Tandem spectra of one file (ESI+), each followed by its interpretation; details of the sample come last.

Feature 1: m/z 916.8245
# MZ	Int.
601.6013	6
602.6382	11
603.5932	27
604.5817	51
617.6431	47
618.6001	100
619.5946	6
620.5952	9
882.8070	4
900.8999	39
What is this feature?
The ion is C58H110NO6+. This scan alone may not settle the call. Retention time: 4260 s.

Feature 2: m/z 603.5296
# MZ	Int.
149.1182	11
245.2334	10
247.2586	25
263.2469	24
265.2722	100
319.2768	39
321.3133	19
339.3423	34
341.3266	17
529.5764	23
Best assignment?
The ion is C39H71O4+. This scan alone may not settle the call. Some main peaks are unassigned, so the spectrum may be mixed. Retention time: 4261 s.

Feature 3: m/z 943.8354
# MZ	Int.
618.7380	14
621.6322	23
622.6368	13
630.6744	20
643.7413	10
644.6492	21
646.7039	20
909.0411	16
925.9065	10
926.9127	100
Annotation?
The ion is C59H111N2O6+. Another ion of the same compound would help confirm this. Retention time: 4264 s.

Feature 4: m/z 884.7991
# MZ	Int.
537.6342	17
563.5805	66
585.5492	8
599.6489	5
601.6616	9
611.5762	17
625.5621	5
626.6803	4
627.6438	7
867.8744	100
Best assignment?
Tentative composition C57H106NO5+. This scan alone may not settle the call. Retention time: 4264 s.

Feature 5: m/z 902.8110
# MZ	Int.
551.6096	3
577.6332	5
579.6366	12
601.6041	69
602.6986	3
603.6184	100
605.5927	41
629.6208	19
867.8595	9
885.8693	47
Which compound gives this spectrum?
The ion is C57H108NO6+. Retention time: 4266 s.

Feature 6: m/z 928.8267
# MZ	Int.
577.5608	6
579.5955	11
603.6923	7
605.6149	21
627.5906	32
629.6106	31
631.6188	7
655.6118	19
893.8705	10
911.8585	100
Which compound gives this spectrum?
The ion is C59H110NO6+. This scan alone may not settle the call. Retention time: 4267 s.

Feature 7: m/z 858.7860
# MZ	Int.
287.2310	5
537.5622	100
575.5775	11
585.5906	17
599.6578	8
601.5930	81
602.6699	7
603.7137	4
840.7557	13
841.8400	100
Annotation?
Tentative composition C55H104NO5+. Another ion of the same compound would help confirm this. Retention time: 4267 s.

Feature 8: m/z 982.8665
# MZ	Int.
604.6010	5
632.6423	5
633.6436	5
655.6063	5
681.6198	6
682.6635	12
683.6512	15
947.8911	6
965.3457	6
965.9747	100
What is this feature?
Tentative composition C63H114NO6+. The selected precursor is its M+2 isotope peak. Retention time: 4270 s.

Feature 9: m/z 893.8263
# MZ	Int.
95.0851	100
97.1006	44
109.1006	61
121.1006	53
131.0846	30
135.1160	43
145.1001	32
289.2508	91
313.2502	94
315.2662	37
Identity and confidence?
Tentative composition C55H109N2O6+. Another ion of the same compound would help confirm this. Retention time: 4270 s.
Peak assignments: m/z 315.2662 C22H35O+; m/z 313.2502 C22H33O+; m/z 289.2508 C20H33O+; m/z 145.1001 C11H13+; m/z 135.1160 C10H15+; m/z 131.0846 C10H11+; m/z 121.1006 C9H13+; m/z 109.1006 C8H13+; m/z 97.1006 C7H13+; m/z 95.0851 C7H11+

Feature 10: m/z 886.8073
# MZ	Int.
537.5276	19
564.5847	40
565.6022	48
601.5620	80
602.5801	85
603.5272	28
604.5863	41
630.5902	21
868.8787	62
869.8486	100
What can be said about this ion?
Tentative composition C57H106NO5+. The selected precursor is its M+2 isotope peak. Retention time: 4271 s.

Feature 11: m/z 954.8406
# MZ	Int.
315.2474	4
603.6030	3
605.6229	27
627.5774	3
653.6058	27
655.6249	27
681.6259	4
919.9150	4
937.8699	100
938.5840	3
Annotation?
The ion is C61H112NO6+. This scan alone may not settle the call. Some main peaks are unassigned, so the spectrum may be mixed. Retention time: 4272 s.

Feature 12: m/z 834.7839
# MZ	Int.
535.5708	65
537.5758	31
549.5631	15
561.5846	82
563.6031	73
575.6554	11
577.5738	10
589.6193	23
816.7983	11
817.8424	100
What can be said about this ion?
Tentative composition C53H104NO5+. This scan alone may not settle the call. Retention time: 4274 s.

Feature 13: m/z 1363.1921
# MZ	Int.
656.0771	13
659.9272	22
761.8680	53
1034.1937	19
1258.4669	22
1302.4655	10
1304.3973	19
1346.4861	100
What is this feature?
Tentative composition C94H156NO4+. Another ion of the same compound would help confirm this. Some main peaks are unassigned, so the spectrum may be mixed. Retention time: 4275 s.

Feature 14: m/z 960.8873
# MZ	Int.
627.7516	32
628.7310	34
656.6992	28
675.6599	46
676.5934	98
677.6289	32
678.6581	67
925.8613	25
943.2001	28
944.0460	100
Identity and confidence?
Tentative composition C61H118NO6+. Retention time: 4282 s.

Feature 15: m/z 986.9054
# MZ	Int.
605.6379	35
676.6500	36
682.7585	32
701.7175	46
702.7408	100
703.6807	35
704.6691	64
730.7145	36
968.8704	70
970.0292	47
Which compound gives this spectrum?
Tentative composition C63H120NO6+. Retention time: 4283 s.

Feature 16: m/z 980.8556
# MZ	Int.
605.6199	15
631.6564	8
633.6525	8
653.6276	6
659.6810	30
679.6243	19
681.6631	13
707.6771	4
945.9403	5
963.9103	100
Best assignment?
Tentative composition C63H114NO6+. Some main peaks are unassigned, so the spectrum may be mixed. Retention time: 4285 s.

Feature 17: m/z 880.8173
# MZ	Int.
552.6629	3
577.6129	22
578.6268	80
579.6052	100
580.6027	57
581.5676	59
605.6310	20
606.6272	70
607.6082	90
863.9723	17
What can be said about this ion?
Tentative composition C55H108NO6+. The selected precursor is its M+2 isotope peak. Retention time: 4293 s.

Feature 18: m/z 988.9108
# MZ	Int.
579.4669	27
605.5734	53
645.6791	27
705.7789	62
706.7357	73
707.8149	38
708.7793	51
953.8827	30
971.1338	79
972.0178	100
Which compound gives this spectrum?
Tentative composition C63H120NO6+. The selected precursor is its M+2 isotope peak. Retention time: 4298 s.

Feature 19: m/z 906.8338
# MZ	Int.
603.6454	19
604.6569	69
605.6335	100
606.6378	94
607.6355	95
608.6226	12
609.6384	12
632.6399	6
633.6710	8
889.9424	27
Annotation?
Tentative composition C57H110NO6+. The selected precursor is its M+2 isotope peak. Retention time: 4300 s.

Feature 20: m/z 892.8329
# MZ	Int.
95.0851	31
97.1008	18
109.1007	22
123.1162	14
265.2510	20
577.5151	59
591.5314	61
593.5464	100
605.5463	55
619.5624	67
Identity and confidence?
Low-mass fragments fit 123.1162 C9H15+, 109.1007 C8H13+, 97.1008 C7H13+, 95.0851 C7H11+. Retention time: 4301 s.

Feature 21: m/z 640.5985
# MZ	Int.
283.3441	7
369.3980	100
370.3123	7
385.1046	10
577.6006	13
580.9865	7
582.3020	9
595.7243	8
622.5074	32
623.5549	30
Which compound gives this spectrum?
Tentative composition C43H78NO2+. This scan alone may not settle the call. Retention time: 4308 s.

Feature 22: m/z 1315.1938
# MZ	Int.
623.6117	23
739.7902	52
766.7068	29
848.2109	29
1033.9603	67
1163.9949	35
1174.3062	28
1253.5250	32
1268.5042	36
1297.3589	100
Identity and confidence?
The ion is C90H156NO4+. Another ion of the same compound would help confirm this. Some main peaks are unassigned, so the spectrum may be mixed. Retention time: 4311 s.

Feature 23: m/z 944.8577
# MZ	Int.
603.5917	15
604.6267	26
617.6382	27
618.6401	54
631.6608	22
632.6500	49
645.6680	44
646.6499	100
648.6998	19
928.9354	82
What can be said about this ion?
Tentative composition C60H114NO6+. Retention time: 4311 s.

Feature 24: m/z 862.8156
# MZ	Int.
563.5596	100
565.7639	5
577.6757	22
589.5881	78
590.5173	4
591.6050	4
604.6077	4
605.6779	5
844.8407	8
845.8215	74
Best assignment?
Tentative composition C55H108NO5+. This scan alone may not settle the call. Retention time: 4313 s.
Peak assignments: m/z 591.6050 C40H79O2+; m/z 589.5881 C40H77O2+

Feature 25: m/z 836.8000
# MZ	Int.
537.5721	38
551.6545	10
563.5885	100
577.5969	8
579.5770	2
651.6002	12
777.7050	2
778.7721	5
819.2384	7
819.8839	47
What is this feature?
Tentative composition C53H106NO5+. This scan alone may not settle the call. Retention time: 4313 s.

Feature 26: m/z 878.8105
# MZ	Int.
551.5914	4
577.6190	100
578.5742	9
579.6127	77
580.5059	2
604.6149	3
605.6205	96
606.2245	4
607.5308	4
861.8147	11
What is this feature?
Tentative composition C55H108NO6+. Retention time: 4314 s.

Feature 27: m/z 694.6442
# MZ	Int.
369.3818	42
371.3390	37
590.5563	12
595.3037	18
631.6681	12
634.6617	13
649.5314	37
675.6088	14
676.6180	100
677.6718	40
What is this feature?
Tentative composition C47H84NO2+. This scan alone may not settle the call. Retention time: 4314 s.

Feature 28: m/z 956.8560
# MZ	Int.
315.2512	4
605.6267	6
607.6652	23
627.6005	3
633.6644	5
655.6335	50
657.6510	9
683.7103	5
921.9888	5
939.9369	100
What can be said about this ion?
Tentative composition C61H114NO6+. Some main peaks are unassigned, so the spectrum may be mixed. Retention time: 4316 s.

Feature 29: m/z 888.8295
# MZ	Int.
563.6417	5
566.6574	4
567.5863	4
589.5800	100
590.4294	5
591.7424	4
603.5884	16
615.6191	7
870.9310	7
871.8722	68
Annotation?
Tentative composition C57H110NO5+. This scan alone may not settle the call. Retention time: 4317 s.

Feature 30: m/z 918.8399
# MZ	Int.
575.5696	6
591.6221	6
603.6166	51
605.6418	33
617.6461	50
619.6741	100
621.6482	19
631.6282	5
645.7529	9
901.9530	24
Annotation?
Tentative composition C58H112NO6+. Class: Glycerolipids. Retention time: 4322 s.
Peak assignments: m/z 619.6741 C43H87O+

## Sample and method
Sample origin: Mus musculus
Mass spectrometer: LTQ Orbitrap Velos Pro
Time: 7 days
Method: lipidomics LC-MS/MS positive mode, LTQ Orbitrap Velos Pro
Material: lung
Data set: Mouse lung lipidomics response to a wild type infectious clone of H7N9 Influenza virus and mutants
